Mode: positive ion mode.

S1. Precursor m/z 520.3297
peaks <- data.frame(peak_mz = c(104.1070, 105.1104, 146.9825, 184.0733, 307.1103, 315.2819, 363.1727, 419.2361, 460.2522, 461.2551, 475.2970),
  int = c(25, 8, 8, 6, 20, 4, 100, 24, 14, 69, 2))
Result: Neutral losses: C3H9N to 461.2551. By mass alone: 104.1070 C5H14NO+. Often a marker: 104.1070 (choline); isomers are possible. Retention 1145 s.

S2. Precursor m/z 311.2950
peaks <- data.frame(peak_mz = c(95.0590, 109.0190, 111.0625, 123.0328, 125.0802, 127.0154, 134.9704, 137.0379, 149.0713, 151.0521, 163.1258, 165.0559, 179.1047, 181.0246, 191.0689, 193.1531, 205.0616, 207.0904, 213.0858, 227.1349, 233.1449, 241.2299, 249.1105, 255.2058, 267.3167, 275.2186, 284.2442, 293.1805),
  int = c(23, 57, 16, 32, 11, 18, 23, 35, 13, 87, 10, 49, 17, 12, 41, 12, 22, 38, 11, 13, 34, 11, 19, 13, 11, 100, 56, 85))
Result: Ion formula probably C20H39O2+. Much of the strong signal is not assigned to this ion. Retention 1165 s.

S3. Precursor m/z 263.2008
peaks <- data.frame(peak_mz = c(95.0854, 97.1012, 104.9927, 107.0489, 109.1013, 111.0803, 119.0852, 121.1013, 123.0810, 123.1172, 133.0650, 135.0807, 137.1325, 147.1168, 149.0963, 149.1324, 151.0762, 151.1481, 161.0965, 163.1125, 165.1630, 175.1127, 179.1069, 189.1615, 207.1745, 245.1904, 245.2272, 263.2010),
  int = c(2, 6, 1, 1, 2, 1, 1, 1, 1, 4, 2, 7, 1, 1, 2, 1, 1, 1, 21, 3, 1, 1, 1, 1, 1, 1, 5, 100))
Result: The ion is C17H27O2+. A better scan would help confirm this. Retention 1261 s.

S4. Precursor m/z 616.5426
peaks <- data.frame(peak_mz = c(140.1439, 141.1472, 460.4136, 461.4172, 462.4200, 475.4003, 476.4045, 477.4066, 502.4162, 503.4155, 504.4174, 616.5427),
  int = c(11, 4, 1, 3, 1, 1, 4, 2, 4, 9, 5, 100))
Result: Ion formula probably C36H72NO6+. The selected precursor is its M+2 isotope peak. Retention 1177 s.

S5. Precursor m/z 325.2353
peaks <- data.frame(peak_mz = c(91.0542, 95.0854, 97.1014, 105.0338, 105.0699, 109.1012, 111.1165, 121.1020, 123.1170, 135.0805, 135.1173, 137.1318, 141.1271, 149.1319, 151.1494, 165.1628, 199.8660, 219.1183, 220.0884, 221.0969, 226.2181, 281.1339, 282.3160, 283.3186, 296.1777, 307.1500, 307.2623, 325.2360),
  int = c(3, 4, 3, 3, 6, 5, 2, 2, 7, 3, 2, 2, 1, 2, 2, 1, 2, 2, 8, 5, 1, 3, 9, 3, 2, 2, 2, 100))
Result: By mass alone: 123.1170 C9H15+, 109.1012 C8H13+, 105.0699 C8H9+. Retention 1206 s.

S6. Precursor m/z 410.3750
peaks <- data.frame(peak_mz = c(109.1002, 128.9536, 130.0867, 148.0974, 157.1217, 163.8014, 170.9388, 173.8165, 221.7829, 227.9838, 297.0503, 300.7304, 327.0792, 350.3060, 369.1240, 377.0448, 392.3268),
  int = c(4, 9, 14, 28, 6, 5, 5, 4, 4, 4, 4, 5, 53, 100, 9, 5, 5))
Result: By mass alone: 148.0974 C6H14NO3+, 130.0867 C6H12NO2+. Retention 1260 s.

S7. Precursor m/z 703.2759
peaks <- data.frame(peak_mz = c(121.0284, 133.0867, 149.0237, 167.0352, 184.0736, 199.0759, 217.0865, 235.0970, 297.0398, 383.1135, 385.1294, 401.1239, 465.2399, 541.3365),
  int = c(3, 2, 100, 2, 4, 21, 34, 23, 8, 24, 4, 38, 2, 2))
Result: Tentative formulas, best first: C39H43O12+, score 0.72. Top candidate: [M+H]+ of C39H42O12. Retention 1171 s.

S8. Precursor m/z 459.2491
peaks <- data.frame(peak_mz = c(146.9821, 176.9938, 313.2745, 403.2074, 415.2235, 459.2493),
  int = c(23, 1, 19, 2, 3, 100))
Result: [M+Na]+ of C21H41O7P; a weak lead is C=COP(=O)(O)OCC(O)COC(=O)CCCCCCCCCCCCCCC or something close to it. Class: Glycerophospholipids. Retention 1124 s.
Structure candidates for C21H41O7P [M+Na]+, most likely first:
  C=COP(=O)(O)OCC(O)COC(=O)CCCCCCCCCCCCCCC (25%)
  CCCCCCCCCCCCCCCC(=O)OCC(O)COP1(=O)OCCO1 (in silico) (10%)
  none of these (65%)

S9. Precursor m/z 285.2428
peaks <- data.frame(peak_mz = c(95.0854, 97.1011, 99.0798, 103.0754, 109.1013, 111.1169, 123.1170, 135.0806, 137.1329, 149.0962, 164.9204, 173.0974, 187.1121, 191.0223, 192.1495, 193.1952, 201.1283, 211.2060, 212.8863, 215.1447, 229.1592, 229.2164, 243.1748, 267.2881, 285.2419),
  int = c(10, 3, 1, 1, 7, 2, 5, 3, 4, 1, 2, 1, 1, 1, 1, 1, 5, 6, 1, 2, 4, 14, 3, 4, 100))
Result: Peaks explained: 229.2164 C14H29O2+, 95.0854 C7H11+. Tentatively the lipid MG 14:0 (C17H34O4, [M+H-H2O]+). Retention 1210 s.

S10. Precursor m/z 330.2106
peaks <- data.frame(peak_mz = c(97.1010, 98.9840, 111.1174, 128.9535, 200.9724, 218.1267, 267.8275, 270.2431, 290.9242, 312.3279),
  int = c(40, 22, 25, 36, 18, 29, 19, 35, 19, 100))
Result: By mass alone: 111.1174 C8H15+, 97.1010 C7H13+. Retention 1215 s.

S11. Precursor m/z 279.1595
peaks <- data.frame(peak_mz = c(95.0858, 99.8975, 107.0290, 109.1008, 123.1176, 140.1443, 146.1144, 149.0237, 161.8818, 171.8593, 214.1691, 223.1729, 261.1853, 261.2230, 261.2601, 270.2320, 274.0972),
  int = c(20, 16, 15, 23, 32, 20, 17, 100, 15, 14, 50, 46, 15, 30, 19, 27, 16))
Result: C16H23O4+; most likely C16H22O4 as [M+H]+. No structure assigned. Retention 1208 s.

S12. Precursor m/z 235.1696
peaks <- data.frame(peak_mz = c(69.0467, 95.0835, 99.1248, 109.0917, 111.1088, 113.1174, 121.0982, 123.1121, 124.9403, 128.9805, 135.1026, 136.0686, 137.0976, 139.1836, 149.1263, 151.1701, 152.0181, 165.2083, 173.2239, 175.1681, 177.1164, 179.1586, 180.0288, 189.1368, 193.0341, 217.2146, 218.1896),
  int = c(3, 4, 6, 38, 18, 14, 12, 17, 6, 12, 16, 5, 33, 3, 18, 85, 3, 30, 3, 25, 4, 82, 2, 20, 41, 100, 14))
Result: Ion formula probably C15H23O2+. A better scan would help confirm this. Much of the strong signal is not assigned to this ion. Retention 1218 s.

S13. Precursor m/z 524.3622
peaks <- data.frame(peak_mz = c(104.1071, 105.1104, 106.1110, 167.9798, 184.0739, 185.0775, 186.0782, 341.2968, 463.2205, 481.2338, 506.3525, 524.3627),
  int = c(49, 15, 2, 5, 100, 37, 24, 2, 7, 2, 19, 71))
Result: Neutral losses: H2O to 506.3525. The ion is C26H53NO7P+. Class: Glycerophospholipids. The selected precursor is its M+2 isotope peak. Retention 1195 s.

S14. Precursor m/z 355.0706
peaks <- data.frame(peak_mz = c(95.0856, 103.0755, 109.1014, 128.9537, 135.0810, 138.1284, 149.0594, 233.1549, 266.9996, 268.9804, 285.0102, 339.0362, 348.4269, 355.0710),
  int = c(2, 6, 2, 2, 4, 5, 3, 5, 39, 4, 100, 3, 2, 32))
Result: Reads as siloxane background ion. Retention 1233 s.

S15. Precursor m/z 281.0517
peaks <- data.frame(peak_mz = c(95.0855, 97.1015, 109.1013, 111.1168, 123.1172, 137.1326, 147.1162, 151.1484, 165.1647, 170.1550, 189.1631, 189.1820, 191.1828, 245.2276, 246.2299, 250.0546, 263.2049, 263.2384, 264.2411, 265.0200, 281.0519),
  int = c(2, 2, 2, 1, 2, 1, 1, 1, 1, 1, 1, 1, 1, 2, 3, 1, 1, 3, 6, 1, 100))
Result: No confident match or formula. Retention 1230 s.

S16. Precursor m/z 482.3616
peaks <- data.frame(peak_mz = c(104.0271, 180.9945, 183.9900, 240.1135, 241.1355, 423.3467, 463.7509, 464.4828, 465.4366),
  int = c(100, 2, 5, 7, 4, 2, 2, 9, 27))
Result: Likely the lipid LPC O-16:0 (C24H52NO6P, [M+H]+). A better scan would help confirm this. Retention 1256 s.

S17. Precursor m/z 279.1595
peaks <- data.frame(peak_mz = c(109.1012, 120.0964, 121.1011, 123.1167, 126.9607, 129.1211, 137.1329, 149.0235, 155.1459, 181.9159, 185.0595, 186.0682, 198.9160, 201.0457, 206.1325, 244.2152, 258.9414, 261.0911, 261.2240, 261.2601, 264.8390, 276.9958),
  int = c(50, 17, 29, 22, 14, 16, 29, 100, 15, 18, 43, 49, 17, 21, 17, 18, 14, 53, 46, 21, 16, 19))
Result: C16H23O4+; most likely C16H22O4 as [M+H]+. No structure assigned. Retention 1115 s.

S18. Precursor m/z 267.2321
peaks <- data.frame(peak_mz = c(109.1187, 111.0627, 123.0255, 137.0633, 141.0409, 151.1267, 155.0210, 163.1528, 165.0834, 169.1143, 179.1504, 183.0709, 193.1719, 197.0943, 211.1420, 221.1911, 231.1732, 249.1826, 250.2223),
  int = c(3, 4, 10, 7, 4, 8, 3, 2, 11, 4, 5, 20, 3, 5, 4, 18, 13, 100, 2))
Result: Neutral losses: C2H6O to 221.1911. Ion formula probably C17H31O2+. Much of the strong signal is not assigned to this ion. Retention 1203 s.

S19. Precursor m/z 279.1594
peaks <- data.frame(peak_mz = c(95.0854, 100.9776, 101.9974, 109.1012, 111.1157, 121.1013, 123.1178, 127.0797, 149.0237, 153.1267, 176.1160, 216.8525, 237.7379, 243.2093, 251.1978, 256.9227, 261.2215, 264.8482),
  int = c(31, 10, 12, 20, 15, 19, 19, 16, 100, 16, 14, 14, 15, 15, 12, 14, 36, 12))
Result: Fragments: 149.0237 C8H5O3+, 123.1178 C9H15+, 121.1013 C9H13+, 109.1012 C8H13+, 95.0854 C7H11+. C16H23O4+; most likely C16H22O4 as [M+H]+. No structure assigned. Retention 1270 s.

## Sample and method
Organism or sample type: Homo sapiens
Acquired on: LTQ Orbitrap Velos
Preparation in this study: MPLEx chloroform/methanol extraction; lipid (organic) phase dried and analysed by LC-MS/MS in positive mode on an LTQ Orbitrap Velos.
Method: lipidomics, positive mode
Treatment: icMERS-CoV infection
Material: Calu-3 2B4 cells
Time: 0 hours
Dataset: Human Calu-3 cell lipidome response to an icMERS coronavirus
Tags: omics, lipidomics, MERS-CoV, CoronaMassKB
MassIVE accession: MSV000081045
